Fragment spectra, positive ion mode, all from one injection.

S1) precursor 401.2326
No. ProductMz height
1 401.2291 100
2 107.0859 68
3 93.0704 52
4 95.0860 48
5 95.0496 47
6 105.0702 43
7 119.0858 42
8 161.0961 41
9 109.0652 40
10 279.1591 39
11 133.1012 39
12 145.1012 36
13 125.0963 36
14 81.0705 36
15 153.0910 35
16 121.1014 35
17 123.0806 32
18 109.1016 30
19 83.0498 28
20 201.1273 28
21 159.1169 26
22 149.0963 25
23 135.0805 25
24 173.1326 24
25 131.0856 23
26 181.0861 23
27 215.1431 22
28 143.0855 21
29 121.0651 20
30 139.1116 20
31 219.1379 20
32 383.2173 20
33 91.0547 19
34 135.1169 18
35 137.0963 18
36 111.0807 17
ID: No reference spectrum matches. Formula: undetermined. Fragments with one fitting formula: 173.1326 C13H17+, 159.1169 C12H15+, 149.0963 C10H13O+, 145.1012 C11H13+, 143.0855 C11H11+, 139.1116 C9H15O+, 137.0963 C9H13O+, 135.1169 C10H15+, 135.0805 C9H11O+, 133.1012 C10H13+, 131.0856 C10H11+, 125.0963 C8H13O+, 123.0806 C8H11O+, 121.1014 C9H13+, 121.0651 C8H9O+, 119.0858 C9H11+, 111.0807 C7H11O+, 109.1016 C8H13+, 109.0652 C7H9O+, 107.0859 C8H11+, 105.0702 C8H9+, 95.0860 C7H11+, 95.0496 C6H7O+, 93.0704 C7H9+, 91.0547 C7H7+, 81.0705 C6H9+. Eluted at 11.2 min.

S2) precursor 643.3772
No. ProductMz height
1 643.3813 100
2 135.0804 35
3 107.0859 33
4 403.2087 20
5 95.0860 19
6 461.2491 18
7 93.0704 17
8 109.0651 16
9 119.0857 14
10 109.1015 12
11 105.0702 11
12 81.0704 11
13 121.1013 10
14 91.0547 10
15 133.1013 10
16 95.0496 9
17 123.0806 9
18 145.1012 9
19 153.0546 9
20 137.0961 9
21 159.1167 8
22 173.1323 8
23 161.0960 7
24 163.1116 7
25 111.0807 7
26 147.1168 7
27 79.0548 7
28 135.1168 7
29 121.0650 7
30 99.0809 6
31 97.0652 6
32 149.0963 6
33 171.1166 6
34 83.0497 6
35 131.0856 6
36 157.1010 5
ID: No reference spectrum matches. Formula: undetermined. Fragments with one fitting formula: 173.1323 C13H17+, 171.1166 C13H15+, 163.1116 C11H15O+, 161.0960 C11H13O+, 159.1167 C12H15+, 157.1010 C12H13+, 153.0546 C8H9O3+, 149.0963 C10H13O+, 147.1168 C11H15+, 145.1012 C11H13+, 137.0961 C9H13O+, 135.1168 C10H15+, 135.0804 C9H11O+, 133.1013 C10H13+, 131.0856 C10H11+, 123.0806 C8H11O+, 121.1013 C9H13+, 121.0650 C8H9O+, 119.0857 C9H11+, 111.0807 C7H11O+, 109.1015 C8H13+, 109.0651 C7H9O+, 107.0859 C8H11+, 105.0702 C8H9+, 99.0809 C6H11O+, 97.0652 C6H9O+, 95.0860 C7H11+, 95.0496 C6H7O+, 93.0704 C7H9+, 91.0547 C7H7+, 83.0497 C5H7O+, 81.0704 C6H9+, 79.0548 C6H7+. Eluted at 11.4 min.

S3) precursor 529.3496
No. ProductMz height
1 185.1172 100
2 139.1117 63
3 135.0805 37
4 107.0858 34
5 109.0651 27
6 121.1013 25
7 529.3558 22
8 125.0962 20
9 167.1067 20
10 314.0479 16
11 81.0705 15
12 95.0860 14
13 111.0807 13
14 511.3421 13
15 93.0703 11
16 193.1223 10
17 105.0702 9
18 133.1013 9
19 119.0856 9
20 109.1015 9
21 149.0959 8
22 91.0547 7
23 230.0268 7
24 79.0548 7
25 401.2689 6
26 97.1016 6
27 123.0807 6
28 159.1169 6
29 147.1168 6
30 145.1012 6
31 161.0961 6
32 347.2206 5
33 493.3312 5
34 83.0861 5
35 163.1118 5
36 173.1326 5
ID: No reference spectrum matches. Formula candidates: C25H54O9P+ 0.53; C30H50NaO6+ 0.23; C27H49N2O8+ 0.13. Top candidate: [M+H]+ of C25H53O9P. Assuming C25H54O9P+: main product ions: 193.1223 C12H17O2+, 185.1172 C10H17O3+, 173.1326 C13H17+, 167.1067 C10H15O2+, 163.1118 C11H15O+, 161.0961 C11H13O+, 159.1169 C12H15+, 149.0959 C10H13O+, 147.1168 C11H15+, 145.1012 C11H13+, 139.1117 C9H15O+, 135.0805 C9H11O+, 133.1013 C10H13+, 125.0962 C8H13O+, 123.0807 C8H11O+, 121.1013 C9H13+, 119.0856 C9H11+, 111.0807 C7H11O+, 109.1015 C8H13+, 109.0651 C7H9O+, 107.0858 C8H11+, 105.0702 C8H9+, 97.1016 C7H13+, 95.0860 C7H11+, 93.0703 C7H9+, 91.0547 C7H7+, 83.0861 C6H11+, 81.0705 C6H9+, 79.0548 C6H7+. Eluted at 11.1 min.

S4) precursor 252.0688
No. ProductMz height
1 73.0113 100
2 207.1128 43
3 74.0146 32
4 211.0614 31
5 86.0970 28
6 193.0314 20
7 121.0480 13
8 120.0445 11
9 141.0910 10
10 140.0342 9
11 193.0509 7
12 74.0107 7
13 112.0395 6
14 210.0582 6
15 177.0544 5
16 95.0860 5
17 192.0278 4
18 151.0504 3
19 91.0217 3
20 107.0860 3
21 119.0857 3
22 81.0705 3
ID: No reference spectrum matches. Formula: undetermined. Fragments with one fitting formula: 140.0342 C6H6NO3+, 112.0395 C5H6NO2+. Eluted at 11.3 min.

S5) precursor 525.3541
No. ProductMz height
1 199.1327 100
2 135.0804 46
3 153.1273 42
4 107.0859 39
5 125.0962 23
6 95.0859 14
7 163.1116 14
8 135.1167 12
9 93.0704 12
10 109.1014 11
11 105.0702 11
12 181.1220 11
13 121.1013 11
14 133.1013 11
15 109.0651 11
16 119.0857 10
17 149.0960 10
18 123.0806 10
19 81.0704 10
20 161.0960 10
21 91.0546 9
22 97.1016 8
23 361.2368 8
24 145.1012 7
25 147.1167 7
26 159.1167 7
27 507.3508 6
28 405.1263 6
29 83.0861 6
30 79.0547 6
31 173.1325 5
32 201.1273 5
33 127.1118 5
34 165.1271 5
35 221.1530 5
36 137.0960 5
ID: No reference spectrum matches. Formula candidates: C28H49N2O7+ 0.24. Fragments with one fitting formula: 173.1325 C13H17+, 163.1116 C11H15O+, 161.0960 C11H13O+, 159.1167 C12H15+, 153.1273 C10H17O+, 149.0960 C10H13O+, 147.1167 C11H15+, 145.1012 C11H13+, 135.1167 C10H15+, 135.0804 C9H11O+, 133.1013 C10H13+, 127.1118 C8H15O+, 125.0962 C8H13O+, 123.0806 C8H11O+, 121.1013 C9H13+, 119.0857 C9H11+, 109.1014 C8H13+, 109.0651 C7H9O+, 107.0859 C8H11+, 105.0702 C8H9+, 97.1016 C7H13+, 95.0859 C7H11+, 93.0704 C7H9+, 91.0546 C7H7+, 83.0861 C6H11+, 81.0704 C6H9+, 79.0547 C6H7+. Eluted at 11.3 min.

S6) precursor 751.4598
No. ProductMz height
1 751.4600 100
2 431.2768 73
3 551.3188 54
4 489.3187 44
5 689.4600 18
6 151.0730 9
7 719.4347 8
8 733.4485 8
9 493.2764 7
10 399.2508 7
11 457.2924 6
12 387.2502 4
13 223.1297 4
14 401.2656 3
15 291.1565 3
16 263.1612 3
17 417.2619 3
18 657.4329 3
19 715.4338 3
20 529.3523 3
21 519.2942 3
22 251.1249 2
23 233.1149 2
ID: Tentative composition C39H68NaO12+. Eluted at 11.3 min.
Possible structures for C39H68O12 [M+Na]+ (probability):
  CCC1(C2OC(C3OC(CO)(OCCOC)C(C)CC3C)CC2C)CCC(C2(C)CCC3(CC(O)C(C)C(C(C)C(OC)C(C)C(=O)O)O3)O2)O1 0.10
  none of these 0.90
Annotated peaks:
  151.0730: C7H12NaO2+
  291.1565: C15H24NaO4+
  387.2502: C22H36NaO4+
  399.2508: C23H36NaO4+
  431.2768: C24H40NaO5+
  457.2924: C26H42NaO5+
  489.3187: C27H46NaO6+
  551.3188: C28H48NaO9+
  689.4600: C38H66NaO9+ (CH2O3 lost)
  719.4347: C38H64NaO11+ (CH4O lost)
  751.4600: C39H68NaO12+ precursor

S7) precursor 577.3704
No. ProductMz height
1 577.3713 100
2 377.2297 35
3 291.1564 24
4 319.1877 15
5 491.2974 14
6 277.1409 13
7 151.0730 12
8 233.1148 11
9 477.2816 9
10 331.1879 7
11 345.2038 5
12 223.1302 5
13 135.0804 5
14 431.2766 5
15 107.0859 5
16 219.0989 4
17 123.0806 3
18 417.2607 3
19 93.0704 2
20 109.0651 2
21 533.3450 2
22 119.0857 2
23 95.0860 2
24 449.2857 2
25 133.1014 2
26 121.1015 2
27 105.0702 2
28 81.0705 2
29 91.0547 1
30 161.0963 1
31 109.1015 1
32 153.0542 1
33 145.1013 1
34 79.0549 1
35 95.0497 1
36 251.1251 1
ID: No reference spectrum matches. Formula: undetermined. Fragments with one fitting formula: 135.0804 C9H11O+, 123.0806 C8H11O+, 119.0857 C9H11+, 109.0651 C7H9O+, 107.0859 C8H11+, 95.0860 C7H11+, 93.0704 C7H9+. Eluted at 11.1 min.

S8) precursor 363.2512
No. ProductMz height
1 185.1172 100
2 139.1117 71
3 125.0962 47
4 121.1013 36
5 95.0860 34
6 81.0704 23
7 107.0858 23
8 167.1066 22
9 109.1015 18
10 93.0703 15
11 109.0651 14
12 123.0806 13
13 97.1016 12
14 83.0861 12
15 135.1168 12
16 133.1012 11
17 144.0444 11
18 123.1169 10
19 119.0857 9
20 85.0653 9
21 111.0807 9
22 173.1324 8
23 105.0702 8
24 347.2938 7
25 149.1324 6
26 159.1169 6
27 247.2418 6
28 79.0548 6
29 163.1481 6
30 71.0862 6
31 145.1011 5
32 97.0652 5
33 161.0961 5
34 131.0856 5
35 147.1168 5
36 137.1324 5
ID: Tentative composition C22H35O4+. Eluted at 11.1 min.
Annotated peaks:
  71.0862: C5H11+
  79.0548: C6H7+
  81.0704: C6H9+
  83.0861: C6H11+
  85.0653: C5H9O+
  93.0703: C7H9+
  95.0860: C7H11+
  97.0652: C6H9O+
  97.1016: C7H13+
  105.0702: C8H9+
  107.0858: C8H11+
  109.0651: C7H9O+
  109.1015: C8H13+
  111.0807: C7H11O+
  119.0857: C9H11+
  121.1013: C9H13+
  123.0806: C8H11O+
  123.1169: C9H15+
  125.0962: C8H13O+
  131.0856: C10H11+
  133.1012: C10H13+
  135.1168: C10H15+
  137.1324: C10H17+
  139.1117: C9H15O+
  145.1011: C11H13+
  147.1168: C11H15+
  149.1324: C11H17+
  159.1169: C12H15+
  161.0961: C11H13O+
  163.1481: C12H19+
  167.1066: C10H15O2+
  173.1324: C13H17+
  185.1172: C10H17O3+
  247.2418: C18H31+

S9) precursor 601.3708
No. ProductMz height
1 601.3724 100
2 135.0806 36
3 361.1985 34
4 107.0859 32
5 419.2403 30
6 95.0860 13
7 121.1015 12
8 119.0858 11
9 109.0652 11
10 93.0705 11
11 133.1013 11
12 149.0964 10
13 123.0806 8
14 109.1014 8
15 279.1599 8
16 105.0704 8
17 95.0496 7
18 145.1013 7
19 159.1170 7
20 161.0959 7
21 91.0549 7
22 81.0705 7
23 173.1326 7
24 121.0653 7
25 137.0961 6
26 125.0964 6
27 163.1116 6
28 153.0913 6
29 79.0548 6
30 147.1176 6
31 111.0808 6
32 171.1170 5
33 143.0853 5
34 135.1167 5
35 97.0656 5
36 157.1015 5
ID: C33H54NaO8+; most likely C33H54O8 as [M+Na]+. No structure assigned. A better scan would help confirm this. Eluted at 11.2 min.
Annotated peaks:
  79.0548: C6H7+
  81.0705: C6H9+
  91.0549: C7H7+
  93.0705: C7H9+
  95.0496: C6H7O+
  95.0860: C7H11+
  97.0656: C6H9O+
  105.0704: C8H9+
  107.0859: C8H11+
  109.0652: C7H9O+
  109.1014: C8H13+
  111.0808: C7H11O+
  119.0858: C9H11+
  121.0653: C8H9O+
  121.1015: C9H13+
  123.0806: C8H11O+
  125.0964: C8H13O+
  133.1013: C10H13+
  135.0806: C9H11O+
  135.1167: C10H15+
  137.0961: C9H13O+
  143.0853: C11H11+
  145.1013: C11H13+
  147.1176: C11H15+
  149.0964: C10H13O+
  153.0913: C9H13O2+
  157.1015: C12H13+
  159.1170: C12H15+
  161.0959: C11H13O+
  163.1116: C11H15O+
  171.1170: C13H15+
  173.1326: C13H17+
  279.1599: C16H23O4+
  361.1985: C19H30NaO5+
  419.2403: C22H36NaO6+
  601.3724: C33H54NaO8+ precursor

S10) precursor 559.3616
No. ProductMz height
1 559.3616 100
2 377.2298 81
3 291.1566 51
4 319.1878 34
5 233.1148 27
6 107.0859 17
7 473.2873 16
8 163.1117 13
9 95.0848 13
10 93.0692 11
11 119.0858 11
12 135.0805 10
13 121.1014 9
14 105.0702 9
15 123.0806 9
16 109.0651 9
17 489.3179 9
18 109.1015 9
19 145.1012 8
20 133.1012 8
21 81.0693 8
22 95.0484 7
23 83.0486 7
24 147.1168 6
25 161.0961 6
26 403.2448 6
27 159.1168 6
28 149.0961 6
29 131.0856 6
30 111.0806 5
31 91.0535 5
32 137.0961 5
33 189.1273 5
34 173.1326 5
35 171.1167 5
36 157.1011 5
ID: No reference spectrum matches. Formula: undetermined. Fragments with one fitting formula: 173.1326 C13H17+, 171.1167 C13H15+, 163.1117 C11H15O+, 159.1168 C12H15+, 157.1011 C12H13+, 149.0961 C10H13O+, 147.1168 C11H15+, 145.1012 C11H13+, 137.0961 C9H13O+, 135.0805 C9H11O+, 133.1012 C10H13+, 131.0856 C10H11+, 123.0806 C8H11O+, 121.1014 C9H13+, 119.0858 C9H11+, 111.0806 C7H11O+, 109.1015 C8H13+, 109.0651 C7H9O+, 107.0859 C8H11+, 105.0702 C8H9+. Eluted at 11.3 min.

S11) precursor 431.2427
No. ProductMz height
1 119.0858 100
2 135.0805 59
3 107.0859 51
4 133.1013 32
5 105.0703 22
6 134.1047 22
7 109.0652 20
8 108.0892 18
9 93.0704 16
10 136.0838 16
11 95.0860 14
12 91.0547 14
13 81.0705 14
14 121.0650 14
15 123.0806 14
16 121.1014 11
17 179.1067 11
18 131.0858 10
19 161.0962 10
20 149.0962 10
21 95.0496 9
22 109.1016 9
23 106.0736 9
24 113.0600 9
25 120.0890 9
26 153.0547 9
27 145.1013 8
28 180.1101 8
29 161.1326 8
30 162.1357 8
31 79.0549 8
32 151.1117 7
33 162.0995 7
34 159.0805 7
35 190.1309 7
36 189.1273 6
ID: C25H35O6+; most likely C25H34O6 as [M+H]+. No structure assigned. Eluted at 11.2 min.
Annotated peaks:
  79.0549: C6H7+
  81.0705: C6H9+
  91.0547: C7H7+
  93.0704: C7H9+
  95.0496: C6H7O+
  95.0860: C7H11+
  105.0703: C8H9+
  107.0859: C8H11+
  109.0652: C7H9O+
  109.1016: C8H13+
  113.0600: C6H9O2+
  119.0858: C9H11+
  121.0650: C8H9O+
  121.1014: C9H13+
  123.0806: C8H11O+
  131.0858: C10H11+
  133.1013: C10H13+
  135.0805: C9H11O+
  145.1013: C11H13+
  149.0962: C10H13O+
  151.1117: C10H15O+
  153.0547: C8H9O3+
  159.0805: C11H11O+
  161.0962: C11H13O+
  161.1326: C12H17+
  179.1067: C11H15O2+
  189.1273: C13H17O+

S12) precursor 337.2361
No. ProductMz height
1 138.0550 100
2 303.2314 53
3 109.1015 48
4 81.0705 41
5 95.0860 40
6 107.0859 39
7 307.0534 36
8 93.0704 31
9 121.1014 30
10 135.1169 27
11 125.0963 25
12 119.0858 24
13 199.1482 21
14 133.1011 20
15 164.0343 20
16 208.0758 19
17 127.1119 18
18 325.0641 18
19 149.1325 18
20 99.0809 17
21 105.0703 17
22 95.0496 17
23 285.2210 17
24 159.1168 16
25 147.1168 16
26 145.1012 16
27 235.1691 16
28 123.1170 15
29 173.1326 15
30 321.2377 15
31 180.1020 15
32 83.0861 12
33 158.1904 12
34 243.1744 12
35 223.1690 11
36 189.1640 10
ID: Tentative composition C20H33O4+. Eluted at 11.3 min.
Annotated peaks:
  81.0705: C6H9+
  83.0861: C6H11+
  93.0704: C7H9+
  95.0496: C6H7O+
  95.0860: C7H11+
  99.0809: C6H11O+
  105.0703: C8H9+
  107.0859: C8H11+
  109.1015: C8H13+
  119.0858: C9H11+
  121.1014: C9H13+
  123.1170: C9H15+
  125.0963: C8H13O+
  127.1119: C8H15O+
  133.1011: C10H13+
  135.1169: C10H15+
  145.1012: C11H13+
  147.1168: C11H15+
  149.1325: C11H17+
  159.1168: C12H15+
  173.1326: C13H17+
  189.1640: C14H21+
  223.1690: C14H23O2+
  235.1691: C15H23O2+
  243.1744: C17H23O+ (C3H10O3 lost)

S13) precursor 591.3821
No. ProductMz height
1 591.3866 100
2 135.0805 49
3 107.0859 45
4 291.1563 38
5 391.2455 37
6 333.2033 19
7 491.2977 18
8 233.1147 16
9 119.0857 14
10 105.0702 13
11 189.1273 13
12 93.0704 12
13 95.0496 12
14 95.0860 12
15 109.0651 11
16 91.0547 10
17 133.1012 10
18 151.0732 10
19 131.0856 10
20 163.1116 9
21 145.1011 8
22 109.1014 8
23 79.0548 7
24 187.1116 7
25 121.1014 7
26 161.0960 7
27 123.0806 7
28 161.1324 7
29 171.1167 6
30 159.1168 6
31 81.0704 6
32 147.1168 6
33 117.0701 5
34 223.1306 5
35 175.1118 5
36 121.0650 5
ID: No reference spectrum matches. Formula: undetermined. Fragments with one fitting formula: 171.1167 C13H15+, 163.1116 C11H15O+, 161.1324 C12H17+, 161.0960 C11H13O+, 159.1168 C12H15+, 147.1168 C11H15+, 145.1011 C11H13+, 135.0805 C9H11O+, 133.1012 C10H13+, 131.0856 C10H11+, 123.0806 C8H11O+, 121.1014 C9H13+, 121.0650 C8H9O+, 119.0857 C9H11+, 117.0701 C9H9+, 109.1014 C8H13+, 109.0651 C7H9O+, 107.0859 C8H11+, 105.0702 C8H9+, 95.0860 C7H11+, 95.0496 C6H7O+, 93.0704 C7H9+, 91.0547 C7H7+, 81.0704 C6H9+, 79.0548 C6H7+. Eluted at 11.3 min.

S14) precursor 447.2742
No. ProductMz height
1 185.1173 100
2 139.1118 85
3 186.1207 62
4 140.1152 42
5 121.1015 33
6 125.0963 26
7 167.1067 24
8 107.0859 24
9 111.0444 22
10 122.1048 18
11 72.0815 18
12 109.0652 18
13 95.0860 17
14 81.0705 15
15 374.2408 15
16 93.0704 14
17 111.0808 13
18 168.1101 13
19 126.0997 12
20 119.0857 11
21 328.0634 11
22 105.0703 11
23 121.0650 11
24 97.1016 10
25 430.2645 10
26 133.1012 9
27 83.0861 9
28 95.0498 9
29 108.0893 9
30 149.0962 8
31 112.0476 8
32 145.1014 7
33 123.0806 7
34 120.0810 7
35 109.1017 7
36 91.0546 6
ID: Tentative composition C26H39O6+. Eluted at 11.2 min.
Annotated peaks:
  81.0705: C6H9+
  83.0861: C6H11+
  91.0546: C7H7+
  93.0704: C7H9+
  95.0498: C6H7O+
  95.0860: C7H11+
  97.1016: C7H13+
  105.0703: C8H9+
  107.0859: C8H11+
  109.0652: C7H9O+
  109.1017: C8H13+
  111.0444: C6H7O2+
  111.0808: C7H11O+
  119.0857: C9H11+
  121.0650: C8H9O+
  121.1015: C9H13+
  123.0806: C8H11O+
  125.0963: C8H13O+
  133.1012: C10H13+
  139.1118: C9H15O+
  145.1014: C11H13+
  149.0962: C10H13O+
  167.1067: C10H15O2+
  185.1173: C10H17O3+

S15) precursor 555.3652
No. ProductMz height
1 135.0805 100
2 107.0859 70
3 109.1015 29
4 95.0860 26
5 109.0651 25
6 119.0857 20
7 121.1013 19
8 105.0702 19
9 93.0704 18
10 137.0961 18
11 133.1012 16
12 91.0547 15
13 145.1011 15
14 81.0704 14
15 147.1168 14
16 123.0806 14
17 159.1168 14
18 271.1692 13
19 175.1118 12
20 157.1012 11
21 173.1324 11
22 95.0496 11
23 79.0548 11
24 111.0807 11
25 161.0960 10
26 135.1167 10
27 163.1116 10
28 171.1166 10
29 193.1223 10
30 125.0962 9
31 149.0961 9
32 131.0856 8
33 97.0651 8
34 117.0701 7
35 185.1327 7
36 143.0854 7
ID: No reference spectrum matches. Formula candidates: C27H56O9P+ 0.68; C32H52NaO6+ 0.16; C29H51N2O8+ 0.11. Top candidate: [M+H]+ of C27H55O9P. Assuming C27H56O9P+: peaks explained: 271.1692 C18H23O2+, 193.1223 C12H17O2+, 185.1327 C14H17+, 175.1118 C12H15O+, 173.1324 C13H17+, 171.1166 C13H15+, 163.1116 C11H15O+, 161.0960 C11H13O+, 159.1168 C12H15+, 157.1012 C12H13+, 149.0961 C10H13O+, 147.1168 C11H15+, 145.1011 C11H13+, 143.0854 C11H11+, 137.0961 C9H13O+, 135.1167 C10H15+, 135.0805 C9H11O+, 133.1012 C10H13+, 131.0856 C10H11+, 125.0962 C8H13O+, 123.0806 C8H11O+, 121.1013 C9H13+, 119.0857 C9H11+, 117.0701 C9H9+, 111.0807 C7H11O+, 109.1015 C8H13+, 109.0651 C7H9O+, 107.0859 C8H11+, 105.0702 C8H9+, 97.0651 C6H9O+, 95.0860 C7H11+, 95.0496 C6H7O+, 93.0704 C7H9+, 91.0547 C7H7+, 81.0704 C6H9+, 79.0548 C6H7+. Eluted at 11.1 min.

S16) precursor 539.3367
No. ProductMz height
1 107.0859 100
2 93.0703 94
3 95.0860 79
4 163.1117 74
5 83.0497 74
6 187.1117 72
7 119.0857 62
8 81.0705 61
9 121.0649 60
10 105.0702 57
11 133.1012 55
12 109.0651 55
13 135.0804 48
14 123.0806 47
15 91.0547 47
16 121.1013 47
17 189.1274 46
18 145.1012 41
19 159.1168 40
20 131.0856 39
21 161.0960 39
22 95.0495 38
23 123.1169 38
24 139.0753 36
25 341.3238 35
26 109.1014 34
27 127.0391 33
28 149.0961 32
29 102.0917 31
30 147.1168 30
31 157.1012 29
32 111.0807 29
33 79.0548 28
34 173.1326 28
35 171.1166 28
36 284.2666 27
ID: Tentative composition C33H47O6+. Eluted at 11.3 min.
Annotated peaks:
  79.0548: C6H7+
  81.0705: C6H9+
  83.0497: C5H7O+
  91.0547: C7H7+
  93.0703: C7H9+
  95.0495: C6H7O+
  95.0860: C7H11+
  105.0702: C8H9+
  107.0859: C8H11+
  109.0651: C7H9O+
  109.1014: C8H13+
  111.0807: C7H11O+
  119.0857: C9H11+
  121.0649: C8H9O+
  121.1013: C9H13+
  123.0806: C8H11O+
  123.1169: C9H15+
  127.0391: C6H7O3+
  131.0856: C10H11+
  133.1012: C10H13+
  135.0804: C9H11O+
  139.0753: C8H11O2+
  145.1012: C11H13+
  147.1168: C11H15+
  149.0961: C10H13O+
  157.1012: C12H13+
  159.1168: C12H15+
  161.0960: C11H13O+
  163.1117: C11H15O+
  171.1166: C13H15+
  173.1326: C13H17+
  187.1117: C13H15O+
  189.1274: C13H17O+

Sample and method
Species: Streptomyces scabiei
Acquired on: Q Exactive
Strain: 87.22
Medium: modified MYM agar
Genotype: wild type
Extract: ethyl acetate
Study: Streptomyces scabiei 87.22 MYMm/YMSm/OBA positive and negative ionization mode
